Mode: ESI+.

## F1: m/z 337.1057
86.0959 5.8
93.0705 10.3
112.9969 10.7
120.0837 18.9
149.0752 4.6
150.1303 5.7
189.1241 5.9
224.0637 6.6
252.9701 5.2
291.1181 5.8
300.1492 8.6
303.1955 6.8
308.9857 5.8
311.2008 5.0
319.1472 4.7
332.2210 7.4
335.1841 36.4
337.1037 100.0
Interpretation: By mass alone: 93.0705 C7H9+, 86.0959 C5H12N+. tR 3.8 min.

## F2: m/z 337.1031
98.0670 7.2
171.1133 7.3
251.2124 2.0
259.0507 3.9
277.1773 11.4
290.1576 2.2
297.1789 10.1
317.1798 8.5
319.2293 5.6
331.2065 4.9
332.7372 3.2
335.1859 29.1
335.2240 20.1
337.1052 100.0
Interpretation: Ion formula probably C18H18NaO5+. This ion alone may not settle the call. tR 3.9 min.

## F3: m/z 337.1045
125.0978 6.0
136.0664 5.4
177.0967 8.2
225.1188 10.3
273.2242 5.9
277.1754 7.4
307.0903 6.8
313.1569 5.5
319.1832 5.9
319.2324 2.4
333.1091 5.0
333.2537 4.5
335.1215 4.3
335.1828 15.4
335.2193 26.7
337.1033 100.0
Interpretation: Ion formula probably C18H18NaO5+. This ion alone may not settle the call. tR 3.9 min.

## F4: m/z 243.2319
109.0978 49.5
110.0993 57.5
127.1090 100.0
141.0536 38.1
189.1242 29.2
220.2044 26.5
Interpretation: Ion formula probably C15H31O2+. A better scan would help confirm this. tR 3.8 min.

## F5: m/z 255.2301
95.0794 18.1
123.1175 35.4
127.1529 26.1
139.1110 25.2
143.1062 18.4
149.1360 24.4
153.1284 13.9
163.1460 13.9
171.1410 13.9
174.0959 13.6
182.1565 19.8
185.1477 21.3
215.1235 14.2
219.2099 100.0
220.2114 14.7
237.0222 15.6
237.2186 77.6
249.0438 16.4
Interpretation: Mass differences fit H2O to 237.2186, 2 H2O to 219.2099. tR 3.7 min.

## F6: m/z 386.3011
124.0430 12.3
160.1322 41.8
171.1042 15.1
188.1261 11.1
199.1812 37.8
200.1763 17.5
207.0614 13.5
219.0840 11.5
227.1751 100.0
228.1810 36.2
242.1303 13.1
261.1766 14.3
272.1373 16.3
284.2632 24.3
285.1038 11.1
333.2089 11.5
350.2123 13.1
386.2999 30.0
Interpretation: Ion formula probably C20H40N3O4+. (p = 0.55). tR 3.9 min.
Ranked candidates for C20H39N3O4 [M+H]+: 0.05 CCOC(=O)C(CC(C)C)NC(=O)C(CC(C)C)NC(=O)C(N)CC(C)C (in silico); 0.03 CCOC(=O)C(NC(=O)C(NC(=O)C(N)C(C)CC)C(C)CC)C(C)CC (in silico); 0.03 CCOC(=O)C(NC(=O)C(CC(C)C)NC(=O)C(N)CC(C)C)C(C)CC (in silico); 0.89 none of these
Peaks: 160.1322 C8H18NO2+; 199.1812 C11H23N2O+ loss of C9H17NO3; 200.1763 C10H22N3O+ loss of C10H18O3; 227.1751 C12H23N2O2+ loss of C8H17NO2; 386.2999 precursor

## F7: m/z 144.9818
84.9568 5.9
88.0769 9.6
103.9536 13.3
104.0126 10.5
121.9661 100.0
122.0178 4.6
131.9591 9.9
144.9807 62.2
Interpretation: Reads as inorganic or metal-containing ion. (p = 0.80). tR 3.8 min.

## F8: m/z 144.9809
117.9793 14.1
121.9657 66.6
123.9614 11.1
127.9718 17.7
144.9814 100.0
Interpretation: Ion formula probably C2H7ClO3P+. A better scan would help confirm this. tR 3.7 min.

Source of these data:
Species: Homo sapiens
Instrument: maXis
Preparation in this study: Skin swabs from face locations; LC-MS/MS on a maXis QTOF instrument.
Sample: time: day 14, 88 hours after use; material: facial skin swab; treatment: Colgate facial cleanser
Data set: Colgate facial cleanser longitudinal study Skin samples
